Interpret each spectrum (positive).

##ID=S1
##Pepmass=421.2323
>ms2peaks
[421.2330, 1000](C18H39NaO7P+ precursor) [419.1823, 976] [321.1447, 616](C12H27NaO6P+) [146.9816, 444](C2H5NaO4P+) [221.0547, 184](C6H15NaO5P+) [203.0445, 151](C6H13NaO4P+) [369.1968, 106] [322.1444, 85]
[337.2041, 85] [141.0899, 71] [333.1688, 70] [285.1104, 66](C10H22O7P+) [351.1844, 66] [319.1960, 51] [164.9936, 45] [241.1783, 45]
[419.2703, 40] [419.2437, 36]
//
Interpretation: Composition C18H39NaO7P+; not identified further. Likely class: Organic phosphoric acids and derivatives. This scan alone may not settle the call. Retention time: 441 s.

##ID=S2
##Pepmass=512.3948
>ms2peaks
[312.2907, 1000](C19H38NO2+) [255.2321, 308](C16H31O2+) [313.2939, 241] [123.1181, 207](C9H15+) [512.3928, 199](C29H54NO6+ precursor) [102.0927, 137] [256.2358, 121] [338.3051, 108](C21H40NO2+)
[509.3113, 64] [133.1027, 56] [95.0867, 46](C7H11+) [125.0953, 45](C8H13O+) [124.1177, 43] [339.1946, 43] [510.2974, 41]
//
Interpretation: C29H54NO6+; most likely C29H53NO6 as [M+H]+. No structure assigned. Retention time: 442 s.
Candidates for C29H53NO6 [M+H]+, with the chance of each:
CCCCCCCCCCCCCC(=O)OCCN1C(C)(C)CC(OC(=O)CCC(=O)O)CC1(C)C (in silico) 0.17
something else 0.83

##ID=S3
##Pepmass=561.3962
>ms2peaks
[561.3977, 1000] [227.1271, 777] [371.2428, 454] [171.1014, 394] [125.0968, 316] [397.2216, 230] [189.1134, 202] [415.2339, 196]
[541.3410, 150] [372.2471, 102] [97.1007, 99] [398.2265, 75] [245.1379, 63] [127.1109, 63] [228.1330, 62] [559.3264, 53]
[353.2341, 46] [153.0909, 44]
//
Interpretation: Low-mass fragments fit 125.0968 C8H13O+, 97.1007 C7H13+. Retention time: 453 s.

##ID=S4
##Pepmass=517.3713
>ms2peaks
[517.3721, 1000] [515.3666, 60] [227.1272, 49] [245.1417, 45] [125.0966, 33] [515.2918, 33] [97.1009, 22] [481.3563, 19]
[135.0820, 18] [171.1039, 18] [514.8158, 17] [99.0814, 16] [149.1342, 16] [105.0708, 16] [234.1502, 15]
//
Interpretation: Low-mass fragments fit 105.0708 C8H9+, 99.0814 C6H11O+, 97.1009 C7H13+. Retention time: 468 s.

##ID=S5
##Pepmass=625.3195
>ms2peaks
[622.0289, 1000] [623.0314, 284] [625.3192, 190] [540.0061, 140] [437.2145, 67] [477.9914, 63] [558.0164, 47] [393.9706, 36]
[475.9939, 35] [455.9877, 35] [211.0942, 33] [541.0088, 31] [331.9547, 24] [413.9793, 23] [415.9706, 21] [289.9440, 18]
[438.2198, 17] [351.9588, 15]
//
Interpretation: Tentative composition C30H50NaO12+. This scan alone may not settle the call. Some main peaks are unassigned, so the spectrum may be mixed. Retention time: 383 s.

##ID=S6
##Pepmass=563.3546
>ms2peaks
[563.3550, 1000](C30H52NaO8+ precursor) [561.3884, 105] [383.3338, 93](C27H43O+) [561.3441, 75] [375.2474, 73] [163.1108, 71](C11H15O+) [384.3262, 59] [177.0883, 54](C9H14NaO2+)
[269.1453, 53] [319.2230, 42](C18H32NaO3+) [111.0424, 41](C4H8NaO2+)
//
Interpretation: Tentative composition C30H52NaO8+. This scan alone may not settle the call. Retention time: 478 s.

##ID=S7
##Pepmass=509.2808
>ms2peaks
[509.2801, 1000](C29H43NaO4P+ precursor) [453.2159, 125](C25H35NaO4P+ loss of C4H8) [507.3647, 42] [507.3316, 38] [133.1059, 23] [123.1157, 18] [109.0644, 18](C7H9O+) [111.0809, 17](C7H11O+)
//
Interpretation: C29H43NaO4P+; most likely C29H43O4P as [M+Na]+. No structure assigned. This ion alone may not settle the call. Retention time: 493 s.

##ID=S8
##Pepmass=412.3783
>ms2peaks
[312.2896, 1000](C19H38NO2+) [255.2329, 896](C16H31O2+) [412.3779, 330](C25H50NO3+ precursor) [272.2581, 219](C16H34NO2+) [313.2939, 212] [256.2357, 163] [102.0914, 159](C5H12NO+) [371.1610, 111]
[119.0867, 51](C9H11+) [123.1177, 43](C9H15+) [273.2614, 33] [85.0648, 33] [135.1130, 28] [84.0826, 25] [62.0608, 24] [314.2960, 23]
[81.0677, 22] [394.3721, 22]
//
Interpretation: C25H50NO3+; most likely C25H49NO3 as [M+H]+. No structure assigned. Retention time: 431 s.
Candidates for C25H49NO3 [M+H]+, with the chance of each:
CCCCCCCCCCCCCC(=O)OCCN1C(C)(C)CC(O)CC1(C)C (in silico) 0.18
something else 0.82

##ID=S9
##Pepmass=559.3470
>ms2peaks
[227.1280, 1000](C12H19O4+) [171.1006, 671](C9H15O3+) [371.2425, 637](C20H35O6+) [125.0962, 542](C8H13O+) [397.2220, 400](C21H33O7+) [415.2310, 380](C21H35O8+) [189.1131, 340](C9H17O4+) [541.3340, 276](C29H49O9+ loss of H2O)
[127.1114, 227](C8H15O+) [97.1021, 200](C7H13+) [228.1310, 166] [372.2458, 155] [153.0909, 93](C9H13O2+) [353.2310, 86](C20H33O5+) [416.2368, 81] [398.2257, 76]
[542.3397, 65] [201.1512, 63]
//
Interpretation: Tentative composition C29H51O10+. Retention time: 454 s.

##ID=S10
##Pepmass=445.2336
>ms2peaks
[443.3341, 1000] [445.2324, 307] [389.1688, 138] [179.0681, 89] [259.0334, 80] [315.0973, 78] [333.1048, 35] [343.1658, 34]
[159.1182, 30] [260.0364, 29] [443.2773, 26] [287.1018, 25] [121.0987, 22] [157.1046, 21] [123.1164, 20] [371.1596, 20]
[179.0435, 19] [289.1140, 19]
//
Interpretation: Tentative composition C20H39NaO7P+. Some main peaks are unassigned, so the spectrum may be mixed. Retention time: 482 s.

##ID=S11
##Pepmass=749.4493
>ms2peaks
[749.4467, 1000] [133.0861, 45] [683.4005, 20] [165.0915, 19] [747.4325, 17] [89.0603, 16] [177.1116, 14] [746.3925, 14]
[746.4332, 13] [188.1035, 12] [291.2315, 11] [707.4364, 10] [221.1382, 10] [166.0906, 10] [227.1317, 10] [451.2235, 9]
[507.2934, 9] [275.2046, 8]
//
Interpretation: Losses from the precursor: C2H2O to 707.4364. Low-mass fragments fit 89.0603 C4H9O2+. Retention time: 447 s.

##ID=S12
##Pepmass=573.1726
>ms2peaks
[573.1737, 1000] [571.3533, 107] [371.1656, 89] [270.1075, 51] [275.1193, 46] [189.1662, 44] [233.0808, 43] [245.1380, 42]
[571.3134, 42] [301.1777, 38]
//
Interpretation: Tentative composition C30H30NaO10+. This scan alone may not settle the call. Retention time: 436 s.

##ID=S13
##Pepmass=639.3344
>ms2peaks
[639.3342, 1000](C31H52NaO12+ precursor) [451.2318, 163] [211.0965, 127](C11H15O4+) [637.3235, 70] [452.2336, 60] [437.2145, 59] [337.1049, 52] [227.1241, 32](C10H20NaO4+)
[109.1130, 22] [453.2383, 20]
//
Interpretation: Tentative composition C31H52NaO12+. Retention time: 394 s.

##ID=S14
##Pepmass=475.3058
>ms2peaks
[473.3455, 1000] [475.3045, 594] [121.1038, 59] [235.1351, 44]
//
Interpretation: Tentative composition C28H43O6+. Some main peaks are unassigned, so the spectrum may be mixed. Retention time: 461 s.

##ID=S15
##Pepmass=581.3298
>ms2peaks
[581.3288, 1000](C29H50NaO10+ precursor) [393.2242, 234] [211.0947, 100](C9H16NaO4+) [437.2137, 90](C21H34NaO8+) [579.3129, 69] [227.1279, 66](C12H19O4+) [171.1006, 63] [394.2283, 50]
[371.2449, 42](C20H35O6+) [125.0977, 41] [438.2151, 22] [372.2452, 20] [189.1086, 19] [385.1763, 19] [193.0864, 17](C11H13O3+) [249.1071, 11]
[97.1030, 11] [127.1116, 10](C8H15O+)
//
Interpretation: Tentative composition C29H50NaO10+. Retention time: 454 s.

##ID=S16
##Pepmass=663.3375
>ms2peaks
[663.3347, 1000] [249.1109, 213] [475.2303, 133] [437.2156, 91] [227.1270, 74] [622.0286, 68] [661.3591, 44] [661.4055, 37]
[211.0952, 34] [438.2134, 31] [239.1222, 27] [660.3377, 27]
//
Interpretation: Tentative composition C33H52NaO12+. Retention time: 405 s.

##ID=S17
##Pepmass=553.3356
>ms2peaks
[553.3370, 1000](C28H50NaO9+ precursor) [551.3334, 380] [551.8311, 349] [227.1258, 156](C10H20NaO4+) [409.2198, 135](C20H34NaO7+) [291.1954, 129] [171.1022, 125](C9H15O3+) [550.6281, 121]
[393.2242, 119](C20H34NaO6+) [125.0950, 113] [365.2317, 107] [165.0903, 93](C10H13O2+) [343.2502, 88](C19H35O5+) [211.0950, 87] [551.6369, 84] [153.0916, 66](C9H13O2+)
[127.1110, 59](C8H15O+) [550.3367, 57]
//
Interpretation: Tentative composition C28H50NaO9+. Retention time: 452 s.

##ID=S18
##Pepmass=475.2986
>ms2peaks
[307.1099, 1000](C16H20O4P+) [251.0462, 994](C12H12O4P+) [363.1715, 825](C20H28O4P+) [364.1802, 234](C20H29O4P+•) [308.1084, 209] [252.0505, 101] [473.3569, 96] [179.1028, 66]
[217.1032, 63] [343.2283, 53] [473.2921, 51] [473.3221, 50] [472.3642, 50]
//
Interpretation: C28H44O4P+; most likely C28H43O4P as [M+H]+. No structure assigned. Retention time: 505 s.
Candidates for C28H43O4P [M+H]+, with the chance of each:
bis(2,4-ditert-butylphenyl) hydrogen phosphate, CC(C)(C)c1ccc(OP(=O)(O)Oc2ccc(C(C)(C)C)cc2C(C)(C)C)c(C(C)(C)C)c1 0.30
bis(2,6-ditert-butylphenyl) hydrogen phosphate, CC(C)(C)c1cccc(C(C)(C)C)c1OP(=O)(O)Oc1c(C(C)(C)C)cccc1C(C)(C)C 0.07
CC(C)(C)CC(C)(C)c1ccc(OP(=O)(O)Oc2ccc(C(C)(C)CC(C)(C)C)cc2)cc1 0.04
bis(3,5-ditert-butylphenyl) hydrogen phosphate, CC(C)(C)c1cc(OP(=O)(O)Oc2cc(C(C)(C)C)cc(C(C)(C)C)c2)cc(C(C)(C)C)c1 0.03
something else 0.56

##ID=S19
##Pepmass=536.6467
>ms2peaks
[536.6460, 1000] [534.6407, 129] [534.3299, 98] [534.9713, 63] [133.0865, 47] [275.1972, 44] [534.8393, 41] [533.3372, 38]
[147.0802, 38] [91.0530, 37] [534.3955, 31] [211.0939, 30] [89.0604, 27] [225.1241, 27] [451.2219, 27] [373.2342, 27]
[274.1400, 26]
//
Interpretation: Likely inorganic or metal-containing ion. This scan alone may not settle the call. Retention time: 446 s.

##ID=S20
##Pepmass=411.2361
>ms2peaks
[411.2357, 1000](C20H36NaO7+ precursor) [201.1465, 224] [211.0938, 205](C9H16NaO4+) [119.0861, 71](C9H11+) [223.1321, 66] [267.1185, 65](C12H20NaO5+) [127.1119, 60](C8H15O+) [135.0818, 54]
[145.1225, 54](C8H17O2+) [161.1321, 53](C12H17+) [125.0985, 46] [212.1003, 46]
//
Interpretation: Composition C20H36NaO7+; not identified further. Retention time: 397 s.

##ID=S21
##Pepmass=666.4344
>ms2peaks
[184.0734, 1000](C5H15NO4P+) [663.4601, 132] [666.4395, 110](C33H65NO10P+ precursor) [663.3918, 95] [664.4638, 73] [622.0325, 67] [227.1262, 45](C12H19O4+) [185.0779, 44]
[385.1814, 38] [262.9210, 29] [125.0006, 28] [200.9487, 27]
//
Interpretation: Likely the lipid PC 25:1;O2 (C33H64NO10P, [M+H]+). Retention time: 458 s.

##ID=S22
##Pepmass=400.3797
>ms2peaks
[311.2934, 1000](C20H39O2+ loss of C4H11NO) [312.2982, 138] [400.3795, 119](C24H50NO3+ precursor) [95.0850, 47](C7H11+) [313.2969, 33]
//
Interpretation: Tentatively 2-hydroxyethyl-dimethyl-(2-octadecanoyloxyethyl)azanium, CCCCCCCCCCCCCCCCCC(=O)OCC[N+](C)(C)CCO or a related isomer (C24H50NO3, [M]+). Retention time: 498 s.
Candidates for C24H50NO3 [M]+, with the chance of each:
2-hydroxyethyl-dimethyl-(2-octadecanoyloxyethyl)azanium, CCCCCCCCCCCCCCCCCC(=O)OCC[N+](C)(C)CCO 0.59
something else 0.41

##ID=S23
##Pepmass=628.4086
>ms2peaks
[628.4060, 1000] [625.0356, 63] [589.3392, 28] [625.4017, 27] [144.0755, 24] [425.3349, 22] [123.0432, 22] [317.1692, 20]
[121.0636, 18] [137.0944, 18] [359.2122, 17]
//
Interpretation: Tentative composition C30H62NO10S+. This scan alone may not settle the call. Retention time: 536 s.

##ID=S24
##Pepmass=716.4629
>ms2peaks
[716.4592, 1000] [184.0748, 187] [713.4351, 46] [227.1269, 44](C12H19O4+) [713.5092, 41] [714.4575, 40] [89.0599, 36]
//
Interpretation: Tentative composition C36H72KNO8P+. Retention time: 529 s.

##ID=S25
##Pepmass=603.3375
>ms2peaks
[227.1278, 1000](C12H19O4+) [397.2222, 590](C21H33O7+) [415.2319, 531](C21H35O8+) [171.1015, 499](C9H15O3+) [125.0958, 373](C8H13O+) [189.1116, 328](C9H17O4+) [153.0905, 185](C9H13O2+) [585.3284, 161](C30H49O11+ loss of H2O)
[228.1306, 152] [398.2253, 142] [567.3162, 135](C30H47O10+ loss of 2 H2O) [416.2361, 131] [245.1371, 122](C12H21O5+) [379.2123, 119](C21H31O6+) [97.1012, 111](C7H13+) [549.3043, 101](C30H45O9+ loss of 3 H2O)
[568.3174, 75] [107.0856, 54](C8H11+)
//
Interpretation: Tentative composition C30H51O12+. Retention time: 384 s.

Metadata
Source: Homo sapiens
Acquired on: maXis
Study design: Human fecal samples analysed by untargeted LC-MS metabolomics.
Preparation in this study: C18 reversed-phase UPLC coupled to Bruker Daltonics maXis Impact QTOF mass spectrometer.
Run details: material: feces; method: C18 reversed-phase UPLC, Bruker maXis Impact QTOF
Dataset: ONR - Human- QTOF
